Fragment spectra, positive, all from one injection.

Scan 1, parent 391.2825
high (over 25%): [149.0236 [C8H5O3+]; 391.2850 [C24H39O4+ (precursor)]]
mid (5 to 25%): [213.1172; 279.1659; 281.1733 [C16H25O4+ (C8H14 lost)]; 305.1660; 305.2007; 315.1899; 347.2119; 373.2246]
Likely formula C24H38O4 ([M+H]+, ion C24H39O4+). Class: Benzene and substituted derivatives. A better scan would help confirm this. (p = 0.80). Eluted at 9.3 min.

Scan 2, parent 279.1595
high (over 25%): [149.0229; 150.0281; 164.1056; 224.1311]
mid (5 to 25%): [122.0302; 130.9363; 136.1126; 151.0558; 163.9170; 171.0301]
Best ion formula, uncertain: C16H23O4+. Some main peaks are unassigned, so the spectrum may be mixed. Eluted at 6.2 min.

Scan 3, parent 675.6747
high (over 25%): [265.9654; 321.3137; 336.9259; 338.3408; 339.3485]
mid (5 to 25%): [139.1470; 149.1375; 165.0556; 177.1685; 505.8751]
Composition C44H87N2O2+; not identified further. A better scan would help confirm this. Eluted at 9.2 min.

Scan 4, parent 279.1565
high (over 25%): [149.0230 [C8H5O3+ (C8H18O lost)]]
mid (5 to 25%): [92.9746; 121.0314; 123.1137; 150.0218; 166.0800; 168.0375; 177.8988; 204.0606; 221.0807 [C12H13O4+ (C4H10 lost)]]
Tentatively Dibutyl phthalate, CCCCOC(=O)c1ccccc1C(=O)OCCCC or a related isomer (C16H22O4, [M+H]+). Class: Benzene and substituted derivatives. (p = 0.60). Eluted at 6.8 min.
Chance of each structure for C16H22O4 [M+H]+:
- Dibutyl phthalate, CCCCOC(=O)c1ccccc1C(=O)OCCCC: 0.19
- other: 0.81

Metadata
Organism or sample type: Acropora yongei
Instrument: maXis
Extract: 70% methanol
Method: C18 UPLC, positive ESI, maXis Q-TOF
Material: coral tissue extract
Study: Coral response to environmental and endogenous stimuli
Tags: coral, bleaching, growth, ontogeny
Repository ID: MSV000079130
